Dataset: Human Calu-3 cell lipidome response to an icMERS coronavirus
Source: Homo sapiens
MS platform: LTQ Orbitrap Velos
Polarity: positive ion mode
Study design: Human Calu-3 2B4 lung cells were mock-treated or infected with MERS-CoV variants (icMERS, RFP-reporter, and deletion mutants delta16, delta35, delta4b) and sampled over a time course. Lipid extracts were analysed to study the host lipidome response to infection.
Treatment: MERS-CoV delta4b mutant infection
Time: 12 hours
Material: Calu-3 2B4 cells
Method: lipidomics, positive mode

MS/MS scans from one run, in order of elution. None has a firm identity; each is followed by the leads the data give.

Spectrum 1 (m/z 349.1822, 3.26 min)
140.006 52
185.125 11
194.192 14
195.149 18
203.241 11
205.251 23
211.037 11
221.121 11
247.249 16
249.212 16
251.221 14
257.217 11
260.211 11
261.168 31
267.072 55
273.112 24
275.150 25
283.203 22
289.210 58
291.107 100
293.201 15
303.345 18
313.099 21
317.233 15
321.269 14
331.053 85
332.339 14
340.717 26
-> Best ion formula, uncertain: C14H30NaO8+. This ion alone may not settle the call.

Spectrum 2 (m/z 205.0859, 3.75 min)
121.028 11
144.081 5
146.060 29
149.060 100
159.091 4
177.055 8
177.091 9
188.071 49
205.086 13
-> Reads as calcium adduct ion (CaC7H16N3Na+).

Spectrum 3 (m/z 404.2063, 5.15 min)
253.137 6
254.146 5
292.208 5
304.134 31 "C20H18NO2+"
306.258 3
319.929 6
329.185 7
342.166 15
345.280 6
347.171 16
359.180 16
360.157 100 "C20H24O6+•"
361.954 3
370.318 4
387.169 26
388.225 6
396.715 4
-> Composition C22H30NO6+; not identified further. This scan alone may not settle the call.

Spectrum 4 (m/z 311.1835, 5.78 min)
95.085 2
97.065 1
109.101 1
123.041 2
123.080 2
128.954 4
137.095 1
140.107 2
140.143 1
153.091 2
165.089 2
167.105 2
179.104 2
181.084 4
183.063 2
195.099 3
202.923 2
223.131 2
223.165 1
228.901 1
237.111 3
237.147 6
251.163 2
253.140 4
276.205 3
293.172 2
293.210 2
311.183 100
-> Precursor loses C2H4O2 to 251.163. Small ions: 140.143 C9H18N+, 140.107 C8H14NO+, 123.080 C8H11O+, 109.101 C8H13+, 97.065 C6H9O+, 95.085 C7H11+. No confident formula. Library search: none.

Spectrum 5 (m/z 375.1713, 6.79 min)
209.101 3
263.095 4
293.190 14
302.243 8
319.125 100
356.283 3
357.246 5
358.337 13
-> Best ion formula, uncertain: C22H28ClO3+.

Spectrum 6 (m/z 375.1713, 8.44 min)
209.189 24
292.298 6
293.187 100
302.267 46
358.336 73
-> Best ion formula, uncertain: C22H28ClO3+. Much of the strong signal is not assigned to this ion.

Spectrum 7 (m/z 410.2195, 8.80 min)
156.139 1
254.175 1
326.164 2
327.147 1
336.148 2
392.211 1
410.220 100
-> Precursor loses H2O to 392.211. Candidate ion formulas, none certain: C18H36NO7S+, score 0.56. The first would be C18H35NO7S as [M+H]+. Under C18H36NO7S+: assigned ions: 392.211 C18H34NO6S+, 336.148 C14H26NO6S+, 327.147 C13H27O7S+, 326.164 C13H28NO6S+, 254.175 C14H24NO3+, 156.139 C9H18NO+. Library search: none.

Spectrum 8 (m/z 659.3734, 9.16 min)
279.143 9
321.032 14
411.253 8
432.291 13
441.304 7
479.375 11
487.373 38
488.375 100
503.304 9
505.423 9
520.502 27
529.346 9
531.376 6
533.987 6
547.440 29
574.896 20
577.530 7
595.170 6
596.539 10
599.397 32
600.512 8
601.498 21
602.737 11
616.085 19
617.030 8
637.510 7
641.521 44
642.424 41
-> Best ion formula, uncertain: C32H55N2O12+. This ion alone may not settle the call. Much of the strong signal is not assigned to this ion.

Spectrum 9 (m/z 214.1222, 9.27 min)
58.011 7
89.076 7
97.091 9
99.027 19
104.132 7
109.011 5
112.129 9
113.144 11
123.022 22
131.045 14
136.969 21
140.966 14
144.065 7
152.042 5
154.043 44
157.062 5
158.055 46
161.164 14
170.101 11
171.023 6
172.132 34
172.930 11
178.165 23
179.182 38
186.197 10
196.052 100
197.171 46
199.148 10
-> Composition C14H16NO+; not identified further. This scan alone may not settle the call. Much of the strong signal is not assigned to this ion.

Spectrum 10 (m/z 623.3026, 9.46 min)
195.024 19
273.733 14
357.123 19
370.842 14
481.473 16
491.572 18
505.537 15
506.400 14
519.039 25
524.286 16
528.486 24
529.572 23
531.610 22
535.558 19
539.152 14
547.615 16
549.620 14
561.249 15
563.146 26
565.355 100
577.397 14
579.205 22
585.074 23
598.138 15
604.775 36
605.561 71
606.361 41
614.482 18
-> Best ion formula, uncertain: C30H48NaO12+. This ion alone may not settle the call.

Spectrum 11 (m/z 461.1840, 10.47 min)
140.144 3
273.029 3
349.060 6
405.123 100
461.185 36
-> Precursor loses C4H8 to 405.123. Candidate ion formulas, none certain: C30H25N2O3+, score 0.37. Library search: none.

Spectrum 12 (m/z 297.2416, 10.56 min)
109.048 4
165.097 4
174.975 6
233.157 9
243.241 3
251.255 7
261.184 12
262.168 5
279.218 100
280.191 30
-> Composition C18H33O3+; not identified further. This scan alone may not settle the call. Much of the strong signal is not assigned to this ion.

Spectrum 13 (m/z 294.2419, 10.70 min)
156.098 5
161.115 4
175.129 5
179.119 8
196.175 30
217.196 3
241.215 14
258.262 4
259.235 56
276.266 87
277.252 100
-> Best ion formula, uncertain: C18H32NO2+. Much of the strong signal is not assigned to this ion.

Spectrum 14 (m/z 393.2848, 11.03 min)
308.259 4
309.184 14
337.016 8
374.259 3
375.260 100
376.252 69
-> Best ion formula, uncertain: C21H37N4O3+. This ion alone may not settle the call. Much of the strong signal is not assigned to this ion.

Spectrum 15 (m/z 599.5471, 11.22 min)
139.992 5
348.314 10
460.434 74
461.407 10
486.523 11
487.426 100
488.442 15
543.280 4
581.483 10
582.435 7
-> Best ion formula, uncertain: C35H67N8+. This scan alone may not settle the call.

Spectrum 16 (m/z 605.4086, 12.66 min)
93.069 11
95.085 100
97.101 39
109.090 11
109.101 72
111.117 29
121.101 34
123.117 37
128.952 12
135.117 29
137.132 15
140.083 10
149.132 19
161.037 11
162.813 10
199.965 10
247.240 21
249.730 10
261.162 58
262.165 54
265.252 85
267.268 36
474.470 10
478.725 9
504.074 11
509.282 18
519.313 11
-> Small ions: 149.132 C11H17+, 137.132 C10H17+, 135.117 C10H15+, 123.117 C9H15+, 121.101 C9H13+, 111.117 C8H15+, 109.101 C8H13+, 97.101 C7H13+, 95.085 C7H11+, 93.069 C7H9+. No confident formula. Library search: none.

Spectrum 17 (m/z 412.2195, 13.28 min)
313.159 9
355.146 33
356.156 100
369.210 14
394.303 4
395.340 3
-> Best ion formula, uncertain: C21H31N3NaO4+. This ion alone may not settle the call.

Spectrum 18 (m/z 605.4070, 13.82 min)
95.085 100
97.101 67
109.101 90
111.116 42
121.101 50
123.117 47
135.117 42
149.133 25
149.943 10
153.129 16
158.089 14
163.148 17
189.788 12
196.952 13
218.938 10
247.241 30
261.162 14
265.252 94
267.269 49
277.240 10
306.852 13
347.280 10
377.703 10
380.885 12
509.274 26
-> Small ions: 163.148 C12H19+, 149.133 C11H17+, 135.117 C10H15+, 123.117 C9H15+, 121.101 C9H13+, 111.116 C8H15+, 109.101 C8H13+, 97.101 C7H13+, 95.085 C7H11+. Candidate ion formulas, none certain: C32H61O8S+, score 0.24. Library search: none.

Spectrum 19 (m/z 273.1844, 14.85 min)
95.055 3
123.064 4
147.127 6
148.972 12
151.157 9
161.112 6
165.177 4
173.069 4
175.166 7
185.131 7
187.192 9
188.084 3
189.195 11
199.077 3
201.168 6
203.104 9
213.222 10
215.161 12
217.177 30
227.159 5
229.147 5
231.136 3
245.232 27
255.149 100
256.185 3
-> Composition C18H25O2+; not identified further. This scan alone may not settle the call. Much of the strong signal is not assigned to this ion.
